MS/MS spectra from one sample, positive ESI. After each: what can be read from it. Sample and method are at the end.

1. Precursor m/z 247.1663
83.0613 : 111 = C4H7N2+; 107.0565 : 63; 124.0875 : 999 = C6H10N3+;
125.0888 : 130; 136.1056 : 35; 148.0855 : 348;
159.9529 : 33; 178.1107 : 37; 189.1087 : 39
Annotation: Best ion formula, uncertain: C12H19N6+. The call may need more than this one scan. (p = 0.76). Eluted at 13.4 min.

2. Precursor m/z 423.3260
85.0274 : 141 = C4H5O2+; 95.0869 : 196; 97.0968 : 57;
98.9838 : 42; 105.0705 : 49 = C8H9+; 106.0890 : 47;
109.1036 : 98; 111.0786 : 41; 121.0642 : 49 = C8H9O+;
121.1043 : 51; 122.0696 : 49; 133.1015 : 67 = C10H13+;
137.0975 : 188; 149.0943 : 59; 149.1297 : 77;
151.1129 : 57; 161.0941 : 58; 164.0786 : 131;
165.0918 : 999 = C10H13O2+; 166.0975 : 114; 174.1020 : 41;
175.1122 : 67 = C12H15O+; 188.0822 : 42; 191.1067 : 90 = C12H15O2+;
203.0994 : 90; 205.1250 : 153; 219.2031 : 58;
225.1378 : 43; 227.1762 : 49; 251.0848 : 42
Annotation: Best ion formula, uncertain: C29H43O2+. Class: Prenol lipids. (p = 0.57). Eluted at 9.8 min.

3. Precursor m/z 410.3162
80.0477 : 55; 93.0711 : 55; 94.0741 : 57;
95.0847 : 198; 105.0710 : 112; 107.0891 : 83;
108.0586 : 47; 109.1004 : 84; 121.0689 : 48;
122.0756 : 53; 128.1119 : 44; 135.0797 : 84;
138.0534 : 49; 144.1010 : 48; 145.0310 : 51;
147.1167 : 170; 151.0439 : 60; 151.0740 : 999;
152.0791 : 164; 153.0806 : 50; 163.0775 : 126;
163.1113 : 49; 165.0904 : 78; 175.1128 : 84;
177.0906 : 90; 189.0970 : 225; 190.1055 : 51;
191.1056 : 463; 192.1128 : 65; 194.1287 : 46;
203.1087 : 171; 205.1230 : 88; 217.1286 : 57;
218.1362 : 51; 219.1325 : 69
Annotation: By mass alone: 147.1167 C11H15+, 109.1004 C8H13+, 95.0847 C7H11+. Eluted at 9.6 min.

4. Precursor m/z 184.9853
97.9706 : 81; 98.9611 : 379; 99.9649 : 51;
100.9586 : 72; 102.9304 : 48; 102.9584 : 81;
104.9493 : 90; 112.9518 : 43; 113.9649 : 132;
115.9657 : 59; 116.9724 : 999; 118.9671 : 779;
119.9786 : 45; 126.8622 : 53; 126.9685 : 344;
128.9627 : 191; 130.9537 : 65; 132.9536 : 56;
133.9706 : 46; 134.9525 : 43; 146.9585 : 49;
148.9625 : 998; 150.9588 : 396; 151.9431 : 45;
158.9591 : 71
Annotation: Likely inorganic or metal-containing ion. (p = 0.80). Eluted at 13.6 min.

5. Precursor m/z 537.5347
254.2476 : 21; 281.2957 : 115 = C18H37N2+; 282.2794 : 999 = C18H36NO+;
283.2808 : 161; 299.3080 : 91; 300.3163 : 21
Annotation: Tentatively N-[2-(hexadecanoylamino)ethyl]hexadecanamide, CCCCCCCCCCCCCCCC(=O)NCCNC(=O)CCCCCCCCCCCCCCC or a related isomer (C34H68N2O2, [M+H]+). Class: Fatty Acyls. (p = 0.68). Eluted at 10.2 min.
Structure candidates for C34H68N2O2 [M+H]+, most likely first: N-[2-(hexadecanoylamino)ethyl]hexadecanamide, CCCCCCCCCCCCCCCC(=O)NCCNC(=O)CCCCCCCCCCCCCCC (0.68); none of these (0.32)

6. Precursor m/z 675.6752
95.0868 : 54; 97.0669 : 61; 97.1013 : 137 = C7H13+;
100.0752 : 75 = C5H10NO+; 111.0841 : 64; 111.1150 : 129;
114.0913 : 67 = C6H12NO+; 121.1027 : 79; 123.1159 : 66 = C9H15+;
125.0963 : 44 = C8H13O+; 125.1311 : 83; 128.0979 : 40;
135.1189 : 210; 139.1095 : 84; 142.1213 : 58;
142.9373 : 48; 149.1321 : 80 = C11H17+; 153.1279 : 50 = C10H17O+;
156.1325 : 46; 163.1490 : 65; 170.1553 : 82;
184.1710 : 56; 205.1980 : 45; 207.2102 : 39;
219.2095 : 80 = C16H27+; 226.2151 : 117 = C14H28NO+; 240.2304 : 91 = C15H30NO+;
254.2444 : 66; 268.2611 : 70; 282.2766 : 49;
303.3004 : 178 = C17H39N2O2+; 304.3107 : 111; 321.3152 : 432 = C22H41O+;
322.3223 : 63; 338.3405 : 999 = C22H44NO+; 339.3439 : 188
Annotation: Best ion formula, uncertain: C44H87N2O2+. (p = 0.55). Eluted at 9.6 min.

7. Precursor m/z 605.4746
107.0837 : 33; 121.1019 : 93 = C9H13+; 175.1375 : 34;
181.1601 : 38; 231.1704 : 43 = C14H24NaO+; 307.2229 : 460 = C17H32NaO3+;
308.2258 : 110; 321.2401 : 262; 322.2384 : 150;
605.4734 : 999 = C35H66NaO6+ precursor
Annotation: Best ion formula, uncertain: C35H66NaO6+. A better scan would help confirm this. (p = 0.69). Eluted at 9.3 min.

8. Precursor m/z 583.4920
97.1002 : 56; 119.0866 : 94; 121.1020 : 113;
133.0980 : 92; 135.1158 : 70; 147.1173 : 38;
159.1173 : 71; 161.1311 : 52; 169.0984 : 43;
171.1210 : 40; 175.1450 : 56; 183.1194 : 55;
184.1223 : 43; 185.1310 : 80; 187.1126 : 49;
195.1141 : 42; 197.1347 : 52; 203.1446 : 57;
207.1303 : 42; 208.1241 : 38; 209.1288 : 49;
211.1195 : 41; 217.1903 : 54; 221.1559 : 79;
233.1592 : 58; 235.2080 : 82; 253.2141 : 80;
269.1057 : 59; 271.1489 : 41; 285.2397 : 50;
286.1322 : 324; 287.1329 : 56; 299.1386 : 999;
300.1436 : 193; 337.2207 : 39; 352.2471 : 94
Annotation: Best ion formula, uncertain: C35H67O6+. This ion alone may not settle the call. Much of the strong signal is not assigned to this ion. Eluted at 9.3 min.

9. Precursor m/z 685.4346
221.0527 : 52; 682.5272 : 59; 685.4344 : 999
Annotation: The ion is C42H63NaO4P+. This ion alone may not settle the call. Eluted at 11.6 min.

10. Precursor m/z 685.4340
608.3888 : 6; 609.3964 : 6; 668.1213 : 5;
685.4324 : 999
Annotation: Best ion formula, uncertain: C42H63NaO4P+. This ion alone may not settle the call. Eluted at 11.8 min.

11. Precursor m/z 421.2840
165.0975 : 22; 235.0784 : 32; 238.0752 : 33;
239.0900 : 22; 251.0803 : 999 = C15H11N2O2+; 252.0855 : 203;
253.0910 : 23; 275.1319 : 20; 278.1042 : 26;
292.1215 : 22; 308.1543 : 41; 309.1570 : 37;
310.1582 : 22; 321.1568 : 102; 322.1651 : 42;
334.1822 : 23; 350.1927 : 42; 351.2056 : 33
Annotation: Ion C27H37N2O2+, likely [M+H]+ of C27H36N2O2; structure open. A better scan would help confirm this. (p = 0.72). Eluted at 9.9 min.
Structure candidates for C27H36N2O2 [M+H]+, most likely first: 1-(2-ethylhexylamino)-4-(pentylamino)anthracene-9,10-dione, CCCCCNc1ccc(NCC(CC)CCCC)c2c1C(=O)c1ccccc1C2=O (0.09); CCCCCCCCNc1ccc(NCCCCC)c2c1C(=O)c1ccccc1C2=O (in silico) (0.07); none of these (0.84)

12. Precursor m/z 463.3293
134.0158 : 29; 146.0230 : 30; 223.0898 : 60;
224.0708 : 54 = C14H10NO2+; 229.1292 : 32; 235.0845 : 32;
237.0789 : 55; 238.0700 : 38; 239.0813 : 166 = C14H11N2O2+;
246.0843 : 34; 247.2484 : 33; 250.0857 : 43 = C16H12NO2+;
251.0804 : 999 = C15H11N2O2+; 252.0849 : 249; 253.0881 : 56;
306.0950 : 36; 321.1632 : 35; 322.1796 : 39;
350.1998 : 105 = C22H26N2O2+•; 351.2103 : 246; 352.2109 : 48;
363.2088 : 144; 364.2027 : 65; 463.3284 : 54 = C30H43N2O2+ precursor
Annotation: Ion C30H43N2O2+, likely [M+H]+ of C30H42N2O2; structure open. A better scan would help confirm this. (p = 0.82). Eluted at 10.7 min.
Structure candidates for C30H42N2O2 [M+H]+, most likely first: 1,4-bis(2-ethylhexylamino)anthracene-9,10-dione, CCCCC(CC)CNc1ccc(NCC(CC)CCCC)c2c1C(=O)c1ccccc1C2=O (0.15); 1,4-bis(octylamino)anthracene-9,10-dione, CCCCCCCCNc1ccc(NCCCCCCCC)c2c1C(=O)c1ccccc1C2=O (0.12); none of these (0.73)

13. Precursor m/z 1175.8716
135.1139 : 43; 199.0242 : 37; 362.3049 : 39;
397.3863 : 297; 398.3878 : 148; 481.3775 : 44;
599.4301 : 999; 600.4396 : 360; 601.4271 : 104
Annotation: Best ion formula, uncertain: C70H120NaO12+. Much of the strong signal is not assigned to this ion. Eluted at 9.5 min.

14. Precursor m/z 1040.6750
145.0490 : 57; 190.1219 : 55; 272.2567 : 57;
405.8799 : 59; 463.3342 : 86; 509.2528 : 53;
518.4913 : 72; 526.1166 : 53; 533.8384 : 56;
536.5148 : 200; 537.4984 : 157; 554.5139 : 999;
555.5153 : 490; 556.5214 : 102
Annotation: Best ion formula, uncertain: C52H98NO19+. A better scan would help confirm this. Much of the strong signal is not assigned to this ion. Eluted at 9.3 min.

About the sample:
Species: Mus musculus
Acquired on: maXis
Preparation in this study: Fecal extracts analysed by LC-MS/MS on a maXis qTOF instrument; solvent blanks were run between samples.
This injection: material: feces; treatment: antibiotics (ampicillin, vancomycin, neomycin, metronidazole) and bile acid gavage; method: maXis qTOF, LC-MS/MS
Title: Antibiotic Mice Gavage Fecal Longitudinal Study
Tags: Bile Acids, Gavage Mice, Fecal Longitudinal
